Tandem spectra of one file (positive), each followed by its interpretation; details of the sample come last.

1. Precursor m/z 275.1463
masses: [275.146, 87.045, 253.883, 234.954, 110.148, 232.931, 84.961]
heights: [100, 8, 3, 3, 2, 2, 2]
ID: Tentative composition C11H24NaO6+. This ion alone may not settle the call. Observed at 1.8 min.

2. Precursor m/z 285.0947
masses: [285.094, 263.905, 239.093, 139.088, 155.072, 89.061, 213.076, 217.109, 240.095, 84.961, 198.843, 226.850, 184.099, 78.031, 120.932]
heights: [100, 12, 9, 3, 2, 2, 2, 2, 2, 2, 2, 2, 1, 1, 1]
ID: Tentative composition C11H18NaO7+. Observed at 1.5 min.

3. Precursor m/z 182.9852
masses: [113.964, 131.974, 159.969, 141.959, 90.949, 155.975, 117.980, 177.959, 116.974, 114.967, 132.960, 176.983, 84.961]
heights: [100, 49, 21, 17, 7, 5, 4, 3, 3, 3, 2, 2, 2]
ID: Likely inorganic or metal-containing ion. Estimated probability 0.80. Observed at 1.4 min.

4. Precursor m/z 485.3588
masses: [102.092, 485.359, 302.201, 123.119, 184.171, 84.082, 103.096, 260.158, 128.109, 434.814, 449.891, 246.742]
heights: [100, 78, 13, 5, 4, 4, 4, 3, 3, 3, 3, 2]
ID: Likely CC1(C)CC(OC(=O)CCC(=O)OC2CC(C)(C)N(CCO)C(C)(C)C2)CC(C)(C)N1CCO (C26H48N2O6, [M+H]+). Estimated probability 0.72. Observed at 1.6 min.
Candidates for C26H48N2O6 [M+H]+, with the chance of each: CC1(C)CC(OC(=O)CCC(=O)OC2CC(C)(C)N(CCO)C(C)(C)C2)CC(C)(C)N1CCO 72%; CCON1C(C)(C)CC(OC(=O)CCC(=O)OC2CC(C)(C)N(OCC)C(C)(C)C2)CC1(C)C 4%; other 24%
Peaks: 102.092: C5H12NO+; 123.119: C9H15+; 485.359: precursor

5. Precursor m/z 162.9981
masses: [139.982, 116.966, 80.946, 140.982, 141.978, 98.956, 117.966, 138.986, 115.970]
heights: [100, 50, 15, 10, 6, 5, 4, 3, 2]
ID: Likely inorganic or metal-containing ion. Estimated probability 0.80. Observed at 1.5 min.

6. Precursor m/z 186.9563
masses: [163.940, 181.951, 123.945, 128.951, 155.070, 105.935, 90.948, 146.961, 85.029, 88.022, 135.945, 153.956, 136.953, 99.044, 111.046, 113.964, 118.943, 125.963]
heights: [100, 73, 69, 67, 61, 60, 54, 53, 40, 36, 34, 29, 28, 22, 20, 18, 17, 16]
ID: Likely inorganic or metal-containing ion. Estimated probability 0.80. Observed at 1.4 min.

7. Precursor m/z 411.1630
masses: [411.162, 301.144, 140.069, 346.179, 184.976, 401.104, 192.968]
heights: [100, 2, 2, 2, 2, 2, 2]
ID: Tentative composition C16H23N6O7+. A better scan would help confirm this. Observed at 1.8 min.

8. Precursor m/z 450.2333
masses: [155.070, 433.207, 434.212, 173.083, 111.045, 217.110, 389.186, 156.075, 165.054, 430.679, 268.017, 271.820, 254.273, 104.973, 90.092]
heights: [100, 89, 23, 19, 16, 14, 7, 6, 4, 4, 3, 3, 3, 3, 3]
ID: Likely 1,4,7,14,17,20-hexaoxacyclohexacosane-8,13,21,26-tetrone, O=C1CCCCC(=O)OCCOCCOC(=O)CCCCC(=O)OCCOCCO1 (C20H32O10, [M+NH4]+). Estimated probability 0.73. Observed at 1.6 min.
Candidates for C20H32O10 [M+NH4]+, with the chance of each: 1,4,7,14,17,20-hexaoxacyclohexacosane-8,13,21,26-tetrone, O=C1CCCCC(=O)OCCOCCOC(=O)CCCCC(=O)OCCOCCO1 73%; other 27%
Peaks: 111.045: C6H7O2+; 155.070: C8H11O3+; 173.083: C8H13O4+; 389.186: C18H29O9+ (C2H7NO lost); 433.207: C20H33O10+ (NH3 lost)

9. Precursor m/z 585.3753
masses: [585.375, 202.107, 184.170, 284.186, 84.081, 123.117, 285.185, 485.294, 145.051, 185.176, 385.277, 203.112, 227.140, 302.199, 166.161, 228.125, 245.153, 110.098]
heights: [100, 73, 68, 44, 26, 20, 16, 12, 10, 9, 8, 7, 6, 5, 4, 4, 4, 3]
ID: Small ions: 166.161 C11H20N+, 84.081 C5H10N+. Possible markers: 84.081 (lysine or pipecolate immonium). Observed at 1.8 min.

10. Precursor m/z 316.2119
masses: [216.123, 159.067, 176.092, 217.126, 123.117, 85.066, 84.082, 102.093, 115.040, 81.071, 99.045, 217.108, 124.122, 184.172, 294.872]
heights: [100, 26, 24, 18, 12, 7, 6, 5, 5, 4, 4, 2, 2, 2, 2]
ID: Candidate ion formulas, none certain: C16H30NO5+, score 0.70. If right, neutral C16H29NO5, [M+H]+. Assuming C16H30NO5+: assigned ions: 216.123 C10H18NO4+, 176.092 C7H14NO4+, 159.067 C7H11O4+, 123.117 C9H15+, 115.040 C5H7O3+, 102.093 C5H12NO+, 85.066 C5H9O+, 84.082 C5H10N+, 81.071 C6H9+. Observed at 1.4 min.

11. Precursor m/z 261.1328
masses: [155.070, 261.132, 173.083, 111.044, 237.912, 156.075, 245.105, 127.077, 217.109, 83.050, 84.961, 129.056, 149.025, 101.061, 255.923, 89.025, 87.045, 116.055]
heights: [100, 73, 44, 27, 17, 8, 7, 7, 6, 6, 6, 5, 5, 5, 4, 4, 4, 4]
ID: Reads as magnesium adduct ion (MgC12H19N3O2+). Estimated probability 0.65. Observed at 1.5 min.

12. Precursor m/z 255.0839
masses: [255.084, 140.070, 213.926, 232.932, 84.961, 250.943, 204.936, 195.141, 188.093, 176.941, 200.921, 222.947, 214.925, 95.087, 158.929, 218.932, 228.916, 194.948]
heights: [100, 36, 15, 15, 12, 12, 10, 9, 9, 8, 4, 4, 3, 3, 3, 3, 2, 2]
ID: Small ions: 95.087 C7H11+. Observed at 1.7 min.

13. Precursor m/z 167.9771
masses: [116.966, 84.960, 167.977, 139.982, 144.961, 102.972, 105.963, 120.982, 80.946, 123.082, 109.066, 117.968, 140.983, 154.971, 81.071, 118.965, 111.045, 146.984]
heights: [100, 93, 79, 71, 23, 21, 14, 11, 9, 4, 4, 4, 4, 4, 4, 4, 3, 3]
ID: Likely inorganic or metal-containing ion. Estimated probability 0.80. Observed at 1.6 min.

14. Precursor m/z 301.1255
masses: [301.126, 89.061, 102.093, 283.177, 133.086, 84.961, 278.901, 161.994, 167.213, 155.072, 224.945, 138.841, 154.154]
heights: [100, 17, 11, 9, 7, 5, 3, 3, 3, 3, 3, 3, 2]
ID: C13H18N4NaO3+; most likely C13H18N4O3 as [M+Na]+. No structure assigned. This ion alone may not settle the call. Estimated probability 0.81. Observed at 1.6 min.
Peaks: 102.093: C5H12NO+ (C8H6N3NaO2 lost); 155.072: C8H11O3+ (C5H7N4Na lost); 301.126: precursor

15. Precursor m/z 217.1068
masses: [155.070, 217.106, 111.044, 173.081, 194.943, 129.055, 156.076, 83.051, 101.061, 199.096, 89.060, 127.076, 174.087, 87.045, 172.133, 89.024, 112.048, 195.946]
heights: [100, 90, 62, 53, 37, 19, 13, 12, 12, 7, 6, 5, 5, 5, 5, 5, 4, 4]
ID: Tentative composition C10H17O5+. Estimated probability 0.86. Observed at 1.4 min.
Peaks: 83.051: C5H7O+ (C5H10O4 lost); 87.045: C4H7O2+ (C6H10O3 lost); 89.024: C3H5O3+ (C7H12O2 lost); 89.060: C4H9O2+ (C6H8O3 lost); 101.061: C5H9O2+ (C5H8O3 lost); 111.044: C6H7O2+ (C4H10O3 lost); 127.076: C7H11O2+ (C3H6O3 lost); 129.055: C6H9O3+ (C4H8O2 lost); 155.070: C8H11O3+ (C2H6O2 lost); 173.081: C8H13O4+ (C2H4O lost); 199.096: C10H15O4+ (H2O lost); 217.106: precursor

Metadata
Species: Homo sapiens
Instrument: Q Exactive
Preparation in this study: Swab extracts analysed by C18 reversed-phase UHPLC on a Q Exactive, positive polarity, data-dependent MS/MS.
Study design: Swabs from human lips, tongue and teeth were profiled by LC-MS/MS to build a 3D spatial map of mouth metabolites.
Material: mouth swab
Method: C18 RP-UHPLC, Q Exactive, positive mode
Data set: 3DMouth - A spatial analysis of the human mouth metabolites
Tags: Human, Swab, Mouth, Teeth
